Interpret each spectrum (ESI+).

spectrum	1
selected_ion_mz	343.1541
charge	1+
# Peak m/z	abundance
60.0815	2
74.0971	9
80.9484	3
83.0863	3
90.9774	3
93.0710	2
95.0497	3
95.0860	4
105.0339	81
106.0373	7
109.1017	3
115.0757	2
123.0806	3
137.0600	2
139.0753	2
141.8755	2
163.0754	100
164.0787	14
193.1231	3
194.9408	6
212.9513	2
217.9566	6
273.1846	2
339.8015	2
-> Tentatively Di(propylene glycol) dibenzoate, CC(COCC(C)OC(=O)c1ccccc1)OC(=O)c1ccccc1 (C20H22O5, [M+H]+). Likely class: Benzene and substituted derivatives. tR 2.8 min.
Structure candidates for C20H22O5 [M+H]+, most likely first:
Di(propylene glycol) dibenzoate, CC(COCC(C)OC(=O)c1ccccc1)OC(=O)c1ccccc1 (59%)
2-(2-benzoyloxypropoxy)propyl benzoate, CC(COC(=O)c1ccccc1)OCC(C)OC(=O)c1ccccc1 (11%)
3-(3-benzoyloxypropoxy)propyl benzoate, O=C(OCCCOCCCOC(=O)c1ccccc1)c1ccccc1 (10%)
2-(1-benzoyloxypropan-2-yloxy)propyl benzoate, CC(COC(=O)c1ccccc1)OC(C)COC(=O)c1ccccc1 (9%)
something else (11%)
Annotated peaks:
163.0754 C10H11O2+
105.0339 C7H5O+

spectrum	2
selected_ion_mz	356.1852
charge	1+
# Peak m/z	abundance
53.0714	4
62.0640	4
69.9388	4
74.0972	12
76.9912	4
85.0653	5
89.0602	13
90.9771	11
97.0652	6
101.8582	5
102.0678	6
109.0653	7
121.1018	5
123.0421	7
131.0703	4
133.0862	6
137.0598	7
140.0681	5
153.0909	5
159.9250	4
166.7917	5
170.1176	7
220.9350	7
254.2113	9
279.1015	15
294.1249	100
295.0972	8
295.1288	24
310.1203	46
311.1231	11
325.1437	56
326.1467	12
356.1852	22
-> The ion is C21H26NO4+. tR 2.9 min.

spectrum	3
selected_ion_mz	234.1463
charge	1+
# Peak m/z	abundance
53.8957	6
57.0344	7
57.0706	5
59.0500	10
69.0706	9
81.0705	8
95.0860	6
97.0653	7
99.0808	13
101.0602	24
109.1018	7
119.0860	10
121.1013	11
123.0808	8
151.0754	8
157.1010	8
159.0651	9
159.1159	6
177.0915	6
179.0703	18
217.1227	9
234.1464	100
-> Ion C12H21NNaO2+, likely [M+Na]+ of C12H21NO2; structure open. Another ion of the same compound would help confirm this. tR 3.0 min.
Annotated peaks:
234.1464 C12H21NNaO2+ precursor
157.1010 C12H13+
151.0754 C9H11O2+
123.0808 C8H11O+
119.0860 C9H11+
109.1018 C8H13+
101.0602 C5H9O2+
99.0808 C6H11O+
97.0653 C6H9O+
95.0860 C7H11+
81.0705 C6H9+
69.0706 C5H9+
59.0500 C3H7O+
57.0706 C4H9+
57.0344 C3H5O+

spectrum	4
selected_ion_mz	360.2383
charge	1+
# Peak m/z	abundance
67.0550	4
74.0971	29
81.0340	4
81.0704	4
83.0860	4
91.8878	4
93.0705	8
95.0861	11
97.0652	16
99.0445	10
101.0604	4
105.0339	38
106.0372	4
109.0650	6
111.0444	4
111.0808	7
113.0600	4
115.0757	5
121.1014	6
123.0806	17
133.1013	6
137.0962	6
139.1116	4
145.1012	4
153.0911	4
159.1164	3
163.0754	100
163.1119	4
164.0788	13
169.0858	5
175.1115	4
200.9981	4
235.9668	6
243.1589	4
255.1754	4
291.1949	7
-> Tentative composition C18H34NO6+. Another ion of the same compound would help confirm this. tR 3.1 min.
Annotated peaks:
243.1589 C13H23O4+
169.0858 C9H13O3+
163.1119 C11H15O+
163.0754 C10H11O2+
145.1012 C11H13+
137.0962 C9H13O+
133.1013 C10H13+
123.0806 C8H11O+
115.0757 C6H11O2+
113.0600 C6H9O2+
111.0808 C7H11O+
109.0650 C7H9O+
105.0339 C7H5O+
101.0604 C5H9O2+
99.0445 C5H7O2+
97.0652 C6H9O+
95.0861 C7H11+
93.0705 C7H9+
83.0860 C6H11+
81.0704 C6H9+
81.0340 C5H5O+
74.0971 C4H12N+
67.0550 C5H7+

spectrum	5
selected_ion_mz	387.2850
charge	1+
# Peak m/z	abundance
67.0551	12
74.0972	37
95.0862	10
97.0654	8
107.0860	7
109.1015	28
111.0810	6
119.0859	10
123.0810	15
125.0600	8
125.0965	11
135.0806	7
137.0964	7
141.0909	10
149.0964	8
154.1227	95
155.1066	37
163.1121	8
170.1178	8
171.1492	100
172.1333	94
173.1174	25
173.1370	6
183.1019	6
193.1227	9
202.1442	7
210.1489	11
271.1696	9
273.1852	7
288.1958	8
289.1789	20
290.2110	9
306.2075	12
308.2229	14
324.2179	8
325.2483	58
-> Tentative composition C20H39N2O5+. tR 3.1 min.
Structure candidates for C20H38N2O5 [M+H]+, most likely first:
CC1OC1CCCOCCN(C)C(=O)CCCCCNC(=O)OC(C)(C)C (14%)
something else (86%)
Annotated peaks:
324.2179 C18H30NO4+
308.2229 C18H30NO3+
306.2075 C18H28NO3+
288.1958 C18H26NO2+
273.1852 C18H25O2+
210.1489 C12H20NO2+
202.1442 C10H20NO3+
193.1227 C12H17O2+
183.1019 C10H15O3+
173.1174 C9H17O3+
172.1333 C9H18NO2+
171.1492 C9H19N2O+
170.1178 C9H16NO2+
163.1121 C11H15O+
155.1066 C9H15O2+
154.1227 C9H16NO+
149.0964 C10H13O+
141.0909 C8H13O2+
137.0964 C9H13O+
135.0806 C9H11O+
125.0965 C8H13O+
125.0600 C7H9O2+
123.0810 C8H11O+
119.0859 C9H11+
111.0810 C7H11O+
109.1015 C8H13+
107.0860 C8H11+
97.0654 C6H9O+
95.0862 C7H11+
74.0972 C4H12N+
67.0551 C5H7+

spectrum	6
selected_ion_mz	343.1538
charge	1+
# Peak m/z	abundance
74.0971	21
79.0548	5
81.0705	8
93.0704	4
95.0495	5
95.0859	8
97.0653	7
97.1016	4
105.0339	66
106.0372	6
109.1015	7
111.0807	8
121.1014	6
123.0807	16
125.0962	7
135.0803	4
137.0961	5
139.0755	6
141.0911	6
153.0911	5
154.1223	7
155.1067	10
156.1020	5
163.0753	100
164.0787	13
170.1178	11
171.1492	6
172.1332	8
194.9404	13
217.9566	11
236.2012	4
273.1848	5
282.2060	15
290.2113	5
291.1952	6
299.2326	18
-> Likely Di(propylene glycol) dibenzoate, CC(COCC(C)OC(=O)c1ccccc1)OC(=O)c1ccccc1 or a close isomer (C20H22O5, [M+H]+). Likely class: Benzene and substituted derivatives. tR 3.2 min.
Structure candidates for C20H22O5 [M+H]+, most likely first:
Di(propylene glycol) dibenzoate, CC(COCC(C)OC(=O)c1ccccc1)OC(=O)c1ccccc1 (43%)
3-(3-benzoyloxypropoxy)propyl benzoate, O=C(OCCCOCCCOC(=O)c1ccccc1)c1ccccc1 (10%)
2-(2-benzoyloxypropoxy)propyl benzoate, CC(COC(=O)c1ccccc1)OCC(C)OC(=O)c1ccccc1 (8%)
3-(2-benzoyloxypropoxy)propyl benzoate, CC(COCCCOC(=O)c1ccccc1)OC(=O)c1ccccc1 (4%)
something else (35%)
Annotated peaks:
163.0753 C10H11O2+
155.1067 C9H15O2+
153.0911 C9H13O2+
141.0911 C8H13O2+
139.0755 C8H11O2+
137.0961 C9H13O+
125.0962 C8H13O+
123.0807 C8H11O+
111.0807 C7H11O+
109.1015 C8H13+
105.0339 C7H5O+
97.1016 C7H13+
97.0653 C6H9O+
95.0859 C7H11+
95.0495 C6H7O+
93.0704 C7H9+
81.0705 C6H9+
79.0548 C6H7+

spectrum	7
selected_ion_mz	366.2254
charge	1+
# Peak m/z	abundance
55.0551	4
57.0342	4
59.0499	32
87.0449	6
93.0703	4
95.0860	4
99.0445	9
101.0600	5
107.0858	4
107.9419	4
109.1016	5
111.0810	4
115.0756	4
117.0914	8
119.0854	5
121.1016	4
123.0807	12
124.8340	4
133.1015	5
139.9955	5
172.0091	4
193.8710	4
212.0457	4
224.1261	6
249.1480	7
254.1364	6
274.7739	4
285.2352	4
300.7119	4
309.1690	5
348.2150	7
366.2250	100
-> Tentative composition C18H33NNaO5+. Another ion of the same compound would help confirm this. tR 3.3 min.
Annotated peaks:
366.2250 C18H33NNaO5+ precursor
348.2150 C18H31NNaO4+
309.1690 C15H26NaO5+
254.1364 C11H21NNaO4+
224.1261 C10H19NNaO3+
139.9955 C3H3NNaO4+
133.1015 C10H13+
123.0807 C8H11O+
119.0854 C9H11+
117.0914 C6H13O2+
115.0756 C6H11O2+
111.0810 C7H11O+
109.1016 C8H13+
107.0858 C8H11+
101.0600 C5H9O2+
99.0445 C5H7O2+
95.0860 C7H11+
93.0703 C7H9+
87.0449 C4H7O2+
59.0499 C3H7O+
57.0342 C3H5O+
55.0551 C4H7+

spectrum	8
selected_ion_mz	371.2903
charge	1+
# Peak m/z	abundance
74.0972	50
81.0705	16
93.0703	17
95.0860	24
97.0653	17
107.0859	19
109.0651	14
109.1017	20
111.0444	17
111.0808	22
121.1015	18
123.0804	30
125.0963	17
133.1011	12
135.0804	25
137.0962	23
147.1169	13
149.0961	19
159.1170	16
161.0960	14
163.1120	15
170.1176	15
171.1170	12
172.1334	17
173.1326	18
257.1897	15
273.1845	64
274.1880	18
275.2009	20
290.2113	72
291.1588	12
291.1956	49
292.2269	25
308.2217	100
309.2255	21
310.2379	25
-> Tentative composition C20H39N2O4+. tR 3.4 min.
Annotated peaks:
310.2379 C18H32NO3+
275.2009 C18H27O2+
173.1326 C13H17+
172.1334 C9H18NO2+
171.1170 C13H15+
170.1176 C9H16NO2+
163.1120 C11H15O+
161.0960 C11H13O+
159.1170 C12H15+
149.0961 C10H13O+
147.1169 C11H15+
137.0962 C9H13O+
135.0804 C9H11O+
133.1011 C10H13+
125.0963 C8H13O+
123.0804 C8H11O+
111.0808 C7H11O+
111.0444 C6H7O2+
109.1017 C8H13+
109.0651 C7H9O+
107.0859 C8H11+
97.0653 C6H9O+
95.0860 C7H11+
93.0703 C7H9+
81.0705 C6H9+
74.0972 C4H12N+

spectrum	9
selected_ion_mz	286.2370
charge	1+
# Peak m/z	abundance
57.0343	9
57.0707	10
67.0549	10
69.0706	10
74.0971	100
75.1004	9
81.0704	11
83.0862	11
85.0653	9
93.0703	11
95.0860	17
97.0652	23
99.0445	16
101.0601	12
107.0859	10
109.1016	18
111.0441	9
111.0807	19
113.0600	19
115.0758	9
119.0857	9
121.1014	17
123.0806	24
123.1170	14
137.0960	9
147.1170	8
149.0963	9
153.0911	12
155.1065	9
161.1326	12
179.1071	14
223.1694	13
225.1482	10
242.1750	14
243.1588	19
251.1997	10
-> Tentative composition C16H32NO3+. tR 3.4 min.
Annotated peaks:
242.1750 C13H24NO3+
223.1694 C14H23O2+
155.1065 C9H15O2+
153.0911 C9H13O2+
149.0963 C10H13O+
147.1170 C11H15+
137.0960 C9H13O+
123.1170 C9H15+
123.0806 C8H11O+
119.0857 C9H11+
115.0758 C6H11O2+
113.0600 C6H9O2+
111.0807 C7H11O+
111.0441 C6H7O2+
109.1016 C8H13+
107.0859 C8H11+
101.0601 C5H9O2+
99.0445 C5H7O2+
97.0652 C6H9O+
95.0860 C7H11+
93.0703 C7H9+
85.0653 C5H9O+
83.0862 C6H11+
81.0704 C6H9+
74.0971 C4H12N+
69.0706 C5H9+
67.0549 C5H7+
57.0707 C4H9+
57.0343 C3H5O+

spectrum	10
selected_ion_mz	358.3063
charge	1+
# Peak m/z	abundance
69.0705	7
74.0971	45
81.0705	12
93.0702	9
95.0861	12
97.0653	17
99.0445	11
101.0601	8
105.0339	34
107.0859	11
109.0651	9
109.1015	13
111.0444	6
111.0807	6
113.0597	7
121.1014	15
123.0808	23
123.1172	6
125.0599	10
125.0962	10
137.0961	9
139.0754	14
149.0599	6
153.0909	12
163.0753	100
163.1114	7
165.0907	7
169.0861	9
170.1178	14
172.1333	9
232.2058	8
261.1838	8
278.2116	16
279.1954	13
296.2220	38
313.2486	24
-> Neutral losses: C2H7N to 313.2486. Fragments with one fitting formula: 172.1333 C9H18NO2+, 170.1178 C9H16NO2+, 137.0961 C9H13O+, 125.0962 C8H13O+, 125.0599 C7H9O2+, 123.1172 C9H15+, 123.0808 C8H11O+, 113.0597 C6H9O2+, 111.0807 C7H11O+, 111.0444 C6H7O2+, 109.1015 C8H13+, 109.0651 C7H9O+, 107.0859 C8H11+, 101.0601 C5H9O2+, 99.0445 C5H7O2+, 97.0653 C6H9O+, 95.0861 C7H11+, 93.0702 C7H9+, 81.0705 C6H9+, 74.0971 C4H12N+, 69.0705 C5H9+. Formula: undetermined. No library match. tR 3.4 min.

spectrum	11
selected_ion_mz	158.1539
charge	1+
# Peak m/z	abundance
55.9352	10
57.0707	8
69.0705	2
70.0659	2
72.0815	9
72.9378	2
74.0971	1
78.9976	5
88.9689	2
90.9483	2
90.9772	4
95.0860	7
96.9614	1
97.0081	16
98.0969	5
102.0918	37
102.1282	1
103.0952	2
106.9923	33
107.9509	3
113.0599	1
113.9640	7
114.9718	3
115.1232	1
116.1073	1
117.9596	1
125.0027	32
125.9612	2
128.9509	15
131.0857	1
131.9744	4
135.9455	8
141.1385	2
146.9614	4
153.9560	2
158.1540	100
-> The ion is C9H20NO+. tR 3.5 min.

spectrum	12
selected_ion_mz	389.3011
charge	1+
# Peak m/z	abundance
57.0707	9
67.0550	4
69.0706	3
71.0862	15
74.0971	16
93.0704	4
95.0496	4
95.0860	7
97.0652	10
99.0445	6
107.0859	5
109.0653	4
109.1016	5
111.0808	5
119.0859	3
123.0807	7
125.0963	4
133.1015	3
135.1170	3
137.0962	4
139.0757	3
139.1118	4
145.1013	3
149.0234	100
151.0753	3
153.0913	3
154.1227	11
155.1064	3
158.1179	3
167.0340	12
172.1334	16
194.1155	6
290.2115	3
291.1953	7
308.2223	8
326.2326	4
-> Fragments with one fitting formula: 172.1334 C9H18NO2+, 154.1227 C9H16NO+, 149.0234 C8H5O3+, 123.0807 C8H11O+, 107.0859 C8H11+, 99.0445 C5H7O2+, 97.0652 C6H9O+, 95.0860 C7H11+, 74.0971 C4H12N+, 71.0862 C5H11+. Formula: undetermined. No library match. tR 3.6 min.

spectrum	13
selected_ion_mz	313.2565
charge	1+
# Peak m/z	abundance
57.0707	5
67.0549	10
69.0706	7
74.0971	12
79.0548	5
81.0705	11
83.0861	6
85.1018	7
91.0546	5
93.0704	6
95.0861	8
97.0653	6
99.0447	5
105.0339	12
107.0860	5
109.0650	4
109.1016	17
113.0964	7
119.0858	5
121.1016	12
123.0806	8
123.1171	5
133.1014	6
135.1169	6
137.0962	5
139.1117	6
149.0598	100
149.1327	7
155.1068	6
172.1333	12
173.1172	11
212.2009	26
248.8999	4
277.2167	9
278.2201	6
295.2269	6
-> The ion is C18H34NO3+. What was isolated is the M+1 isotope of that ion. tR 3.7 min.

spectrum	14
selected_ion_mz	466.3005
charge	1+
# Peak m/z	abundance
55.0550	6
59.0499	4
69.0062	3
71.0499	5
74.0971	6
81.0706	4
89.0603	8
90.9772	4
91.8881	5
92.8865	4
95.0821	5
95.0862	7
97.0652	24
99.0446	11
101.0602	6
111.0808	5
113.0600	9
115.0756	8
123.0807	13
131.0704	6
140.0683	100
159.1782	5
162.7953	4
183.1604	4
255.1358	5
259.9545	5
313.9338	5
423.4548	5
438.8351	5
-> Fragments with one fitting formula: 131.0704 C6H11O3+, 123.0807 C8H11O+, 115.0756 C6H11O2+, 113.0600 C6H9O2+, 111.0808 C7H11O+, 101.0602 C5H9O2+, 99.0446 C5H7O2+, 97.0652 C6H9O+, 95.0862 C7H11+, 89.0603 C4H9O2+, 74.0971 C4H12N+, 71.0499 C4H7O+. Formula: undetermined. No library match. tR 3.7 min.

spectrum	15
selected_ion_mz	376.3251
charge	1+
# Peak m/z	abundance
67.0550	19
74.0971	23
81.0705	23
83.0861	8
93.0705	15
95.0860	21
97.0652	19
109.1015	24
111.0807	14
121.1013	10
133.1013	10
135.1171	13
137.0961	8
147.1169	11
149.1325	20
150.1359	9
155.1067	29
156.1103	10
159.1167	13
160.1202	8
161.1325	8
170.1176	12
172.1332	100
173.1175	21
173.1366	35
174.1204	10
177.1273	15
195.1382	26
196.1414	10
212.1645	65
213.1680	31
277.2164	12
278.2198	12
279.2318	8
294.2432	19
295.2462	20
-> Fragments with one fitting formula: 173.1175 C9H17O3+, 170.1176 C9H16NO2+, 155.1067 C9H15O2+, 149.1325 C11H17+, 147.1169 C11H15+, 137.0961 C9H13O+, 135.1171 C10H15+, 133.1013 C10H13+, 111.0807 C7H11O+, 109.1015 C8H13+, 97.0652 C6H9O+, 95.0860 C7H11+, 93.0705 C7H9+, 83.0861 C6H11+, 81.0705 C6H9+, 74.0971 C4H12N+. Formula: undetermined. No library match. tR 3.7 min.

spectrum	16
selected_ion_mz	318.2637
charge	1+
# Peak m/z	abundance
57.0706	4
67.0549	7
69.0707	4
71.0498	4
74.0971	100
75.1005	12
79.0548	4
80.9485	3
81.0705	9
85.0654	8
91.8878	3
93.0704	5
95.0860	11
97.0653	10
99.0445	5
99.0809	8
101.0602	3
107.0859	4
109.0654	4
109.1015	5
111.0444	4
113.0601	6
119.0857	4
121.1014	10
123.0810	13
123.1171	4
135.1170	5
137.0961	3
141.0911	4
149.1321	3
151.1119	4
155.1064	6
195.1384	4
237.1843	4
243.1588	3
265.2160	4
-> Ranked ion formulas (unconfirmed): C17H36NO4+ (87% of fragment height). Under C17H36NO4+: fragments: 155.1064 C9H15O2+, 151.1119 C10H15O+, 135.1170 C10H15+, 123.0810 C8H11O+, 119.0857 C9H11+, 113.0601 C6H9O2+, 109.1015 C8H13+, 99.0809 C6H11O+, 99.0445 C5H7O2+, 97.0653 C6H9O+, 95.0860 C7H11+, 93.0704 C7H9+, 85.0654 C5H9O+, 81.0705 C6H9+, 71.0498 C4H7O+, 67.0549 C5H7+, 57.0706 C4H9+. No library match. tR 3.8 min.

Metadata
Instrument: Q Exactive
Study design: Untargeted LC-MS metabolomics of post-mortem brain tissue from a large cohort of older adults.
Run type: blank
Dataset: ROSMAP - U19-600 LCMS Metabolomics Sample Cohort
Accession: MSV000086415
